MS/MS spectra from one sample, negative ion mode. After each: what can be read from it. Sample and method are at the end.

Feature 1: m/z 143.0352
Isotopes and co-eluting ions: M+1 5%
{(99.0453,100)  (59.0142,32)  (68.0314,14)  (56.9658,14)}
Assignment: Likely formula C6H8O4 ([M-H]-, ion C6H7O4-). It comes off at 6.9 min. Collision energy 77.
Ranked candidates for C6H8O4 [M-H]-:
  0.34 Lactide, CC1OC(=O)C(C)OC1=O
  0.10 2-methylideneglutaric acid, C=C(CCC(=O)O)C(=O)O
  0.03 1,1-Cyclobutanedicarboxylic acid, O=C(O)C1(C(=O)O)CCC1
  0.53 none of these
Peak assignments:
  99.0453: C5H7O2-
  59.0142: C2H3O2-

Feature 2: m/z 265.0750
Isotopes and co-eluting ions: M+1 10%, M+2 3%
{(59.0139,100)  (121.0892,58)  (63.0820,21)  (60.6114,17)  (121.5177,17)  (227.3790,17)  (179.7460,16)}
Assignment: Composition C10H17O6S-; not identified further. A better scan would help confirm this. Some main peaks are unassigned, so the spectrum may be mixed. It comes off at 7.0 min. Collision energy 77.

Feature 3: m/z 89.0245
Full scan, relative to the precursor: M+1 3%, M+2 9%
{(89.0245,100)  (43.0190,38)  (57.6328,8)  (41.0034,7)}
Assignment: Composition C3H5O3-; not identified further. It comes off at 7.0 min. Collision energy 77.
Peak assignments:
  89.0245: C3H5O3- precursor
  43.0190: C2H3O-
  41.0034: C2HO-

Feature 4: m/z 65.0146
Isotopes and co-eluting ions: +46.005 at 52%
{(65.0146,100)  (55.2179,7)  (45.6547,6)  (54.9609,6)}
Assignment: Composition C3HN2-; not identified further. A better scan would help confirm this. It comes off at 7.0 min. Collision energy 77.

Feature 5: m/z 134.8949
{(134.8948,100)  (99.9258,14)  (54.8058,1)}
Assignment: Reads as inorganic or metal-containing ion. A better scan would help confirm this. It comes off at 7.0 min. Collision energy 77.

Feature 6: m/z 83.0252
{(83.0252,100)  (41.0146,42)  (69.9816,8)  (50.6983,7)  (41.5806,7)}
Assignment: Likely formula C3H4N2O ([M-H]-, ion C3H3N2O-). A better scan would help confirm this. It comes off at 7.0 min. Collision energy 77.
Ranked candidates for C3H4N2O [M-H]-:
  0.33 N-cyanoacetamide, CC(=O)NC#N
  0.67 none of these

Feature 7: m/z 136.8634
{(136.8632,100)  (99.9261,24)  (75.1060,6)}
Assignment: Reads as inorganic or metal-containing ion. A better scan would help confirm this. The spectrum may be mixed. It comes off at 7.0 min. Collision energy 77.

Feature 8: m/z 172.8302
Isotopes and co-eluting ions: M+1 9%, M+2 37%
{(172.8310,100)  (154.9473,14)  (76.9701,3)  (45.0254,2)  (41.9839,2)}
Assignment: Reads as inorganic or metal-containing ion. It comes off at 7.0 min. Collision energy 77.

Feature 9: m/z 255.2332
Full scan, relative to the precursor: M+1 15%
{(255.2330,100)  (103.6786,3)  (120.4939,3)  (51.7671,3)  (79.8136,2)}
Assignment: Composition C16H31O2-; not identified further. A better scan would help confirm this. It comes off at 7.0 min. Collision energy 77.

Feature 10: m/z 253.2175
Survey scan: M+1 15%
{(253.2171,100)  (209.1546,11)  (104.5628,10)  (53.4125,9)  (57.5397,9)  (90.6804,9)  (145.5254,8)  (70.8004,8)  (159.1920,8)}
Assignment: Composition C16H29O2-; not identified further. A better scan would help confirm this. It comes off at 7.0 min. Collision energy 77.

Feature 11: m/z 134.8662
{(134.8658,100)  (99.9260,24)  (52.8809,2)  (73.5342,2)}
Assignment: Reads as inorganic or metal-containing ion. A better scan would help confirm this. The spectrum may be mixed. It comes off at 7.0 min. Collision energy 77.

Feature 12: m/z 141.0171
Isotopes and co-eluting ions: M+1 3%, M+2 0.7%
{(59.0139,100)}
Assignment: Best ion formula, uncertain: C4H6NaO4-. Another ion of the same compound would help confirm this. It comes off at 7.0 min. Collision energy 77.
Peak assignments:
  59.0139: C2H3O2-

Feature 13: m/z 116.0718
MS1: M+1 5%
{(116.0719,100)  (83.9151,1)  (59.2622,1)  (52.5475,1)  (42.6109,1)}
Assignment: Composition C5H10NO2-; not identified further. A better scan would help confirm this. It comes off at 7.0 min. Collision energy 77.

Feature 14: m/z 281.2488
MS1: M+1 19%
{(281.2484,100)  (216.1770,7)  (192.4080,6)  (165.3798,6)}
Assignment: Best ion formula, uncertain: C18H33O2-. A better scan would help confirm this. It comes off at 7.0 min. Collision energy 77.

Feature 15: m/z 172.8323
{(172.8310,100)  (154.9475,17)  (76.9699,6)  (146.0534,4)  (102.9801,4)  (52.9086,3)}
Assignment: Reads as inorganic or metal-containing ion. It comes off at 7.0 min. Collision energy 77.

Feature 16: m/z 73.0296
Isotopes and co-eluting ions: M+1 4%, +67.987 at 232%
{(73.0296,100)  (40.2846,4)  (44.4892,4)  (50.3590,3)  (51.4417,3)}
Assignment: Best ion formula, uncertain: C3H5O2-. A better scan would help confirm this. It comes off at 7.0 min. Collision energy 77.

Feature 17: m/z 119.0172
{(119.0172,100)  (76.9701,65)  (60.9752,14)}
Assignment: Best ion formula, uncertain: C4H7O2S-. Class: Sulfonyls. The spectrum may be mixed. It comes off at 7.0 min. Collision energy 77.
Peak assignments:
  119.0172: C4H7O2S- precursor
  76.9701: CHO2S-
  60.9752: CHOS-

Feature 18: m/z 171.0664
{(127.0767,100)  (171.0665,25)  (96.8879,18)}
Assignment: Likely formula C8H12O4 ([M-H]-, ion C8H11O4-). A better scan would help confirm this. The spectrum may be mixed. It comes off at 7.0 min. Collision energy 77.
Ranked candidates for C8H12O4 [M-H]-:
  0.27 1,4-Cyclohexanedicarboxylic acid, O=C(O)C1CCC(C(=O)O)CC1
  0.73 none of these
Peak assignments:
  171.0665: C8H11O4- precursor
  127.0767: C7H11O2-

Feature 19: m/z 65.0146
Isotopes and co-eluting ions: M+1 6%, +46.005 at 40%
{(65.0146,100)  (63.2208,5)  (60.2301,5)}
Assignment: Best ion formula, uncertain: C3HN2-. A better scan would help confirm this. It comes off at 7.0 min. Collision energy 77.

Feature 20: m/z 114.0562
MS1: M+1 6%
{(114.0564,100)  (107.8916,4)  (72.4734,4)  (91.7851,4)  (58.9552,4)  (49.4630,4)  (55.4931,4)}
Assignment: Composition C5H8NO2-; not identified further. A better scan would help confirm this. It comes off at 7.1 min. Collision energy 77.

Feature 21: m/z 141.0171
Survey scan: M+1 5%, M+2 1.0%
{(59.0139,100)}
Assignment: Best ion formula, uncertain: C4H6NaO4-. Another ion of the same compound would help confirm this. It comes off at 7.1 min. Collision energy 77.
Peak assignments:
  59.0139: C2H3O2-

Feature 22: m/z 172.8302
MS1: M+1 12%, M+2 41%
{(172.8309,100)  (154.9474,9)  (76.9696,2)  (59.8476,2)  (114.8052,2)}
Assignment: Reads as inorganic or metal-containing ion. A better scan would help confirm this. It comes off at 7.1 min. Collision energy 77.

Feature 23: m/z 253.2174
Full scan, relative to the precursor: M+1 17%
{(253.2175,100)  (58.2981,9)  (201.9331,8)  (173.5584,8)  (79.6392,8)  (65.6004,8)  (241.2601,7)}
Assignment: Composition C16H29O2-; not identified further. A better scan would help confirm this. It comes off at 7.1 min. Collision energy 77.

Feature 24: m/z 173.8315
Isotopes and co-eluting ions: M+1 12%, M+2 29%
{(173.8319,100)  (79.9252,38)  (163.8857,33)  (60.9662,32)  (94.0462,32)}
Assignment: Reads as inorganic or metal-containing ion. It comes off at 7.1 min. Collision energy 77.

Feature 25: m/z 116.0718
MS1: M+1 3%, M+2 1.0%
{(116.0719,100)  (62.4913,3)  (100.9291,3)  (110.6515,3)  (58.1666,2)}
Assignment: Composition C5H10NO2-; not identified further. A better scan would help confirm this. It comes off at 7.1 min. Collision energy 77.

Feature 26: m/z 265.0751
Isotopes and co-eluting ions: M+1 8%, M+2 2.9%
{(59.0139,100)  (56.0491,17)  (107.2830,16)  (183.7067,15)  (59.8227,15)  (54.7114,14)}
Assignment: Likely formula C10H18O6S ([M-H]-, ion C10H17O6S-). A better scan would help confirm this. It comes off at 7.1 min. Collision energy 77.
Peak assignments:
  59.0139: C2H3O2-

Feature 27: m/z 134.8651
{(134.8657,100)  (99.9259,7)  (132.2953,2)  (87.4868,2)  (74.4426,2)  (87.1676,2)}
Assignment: Reads as inorganic or metal-containing ion. A better scan would help confirm this. The spectrum may be mixed. It comes off at 7.1 min. Collision energy 77.

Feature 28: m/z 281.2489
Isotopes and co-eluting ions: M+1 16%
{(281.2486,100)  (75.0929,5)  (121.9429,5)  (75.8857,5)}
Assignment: Composition C18H33O2-; not identified further. It comes off at 7.1 min. Collision energy 77.

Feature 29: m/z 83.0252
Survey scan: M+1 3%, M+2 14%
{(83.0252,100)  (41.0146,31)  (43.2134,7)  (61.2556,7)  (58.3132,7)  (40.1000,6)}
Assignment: Likely formula C3H4N2O ([M-H]-, ion C3H3N2O-). A better scan would help confirm this. It comes off at 7.1 min. Collision energy 77.
Ranked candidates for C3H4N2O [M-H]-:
  0.13 N-cyanoacetamide, CC(=O)NC#N
  0.87 none of these

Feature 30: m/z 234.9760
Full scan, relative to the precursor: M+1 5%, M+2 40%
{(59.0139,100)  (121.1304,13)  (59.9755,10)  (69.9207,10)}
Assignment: Reads as inorganic or metal-containing ion. A better scan would help confirm this. It comes off at 7.1 min. Collision energy 77.

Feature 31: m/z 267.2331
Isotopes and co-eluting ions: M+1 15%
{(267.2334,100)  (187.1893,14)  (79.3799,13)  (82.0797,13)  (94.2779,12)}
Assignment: Best ion formula, uncertain: C17H31O2-. A better scan would help confirm this. It comes off at 7.1 min. Collision energy 77.

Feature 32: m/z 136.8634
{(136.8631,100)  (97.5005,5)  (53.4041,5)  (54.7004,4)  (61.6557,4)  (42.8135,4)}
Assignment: Reads as inorganic or metal-containing ion. A better scan would help confirm this. The spectrum may be mixed. It comes off at 7.1 min. Collision energy 77.

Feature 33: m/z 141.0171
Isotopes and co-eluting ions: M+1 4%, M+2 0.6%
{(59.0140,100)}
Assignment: Best ion formula, uncertain: C4H6NaO4-. Another ion of the same compound would help confirm this. It comes off at 7.1 min. Collision energy 77.
Peak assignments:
  59.0140: C2H3O2-

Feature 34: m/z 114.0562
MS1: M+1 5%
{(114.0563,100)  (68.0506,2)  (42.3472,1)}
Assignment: Composition C5H8NO2-; not identified further. Class: Carboxylic acids and derivatives. A better scan would help confirm this. It comes off at 7.1 min. Collision energy 77.
Peak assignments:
  114.0563: C5H8NO2- precursor
  68.0506: C4H6N-

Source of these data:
Species: Escherichia coli
Acquired on: Thermo Orbitrap Exploris 240
Treatment: untreated growth control
Time: 2 h
Strain: clinical isolate
Material: bacterial cell pellet
Dataset: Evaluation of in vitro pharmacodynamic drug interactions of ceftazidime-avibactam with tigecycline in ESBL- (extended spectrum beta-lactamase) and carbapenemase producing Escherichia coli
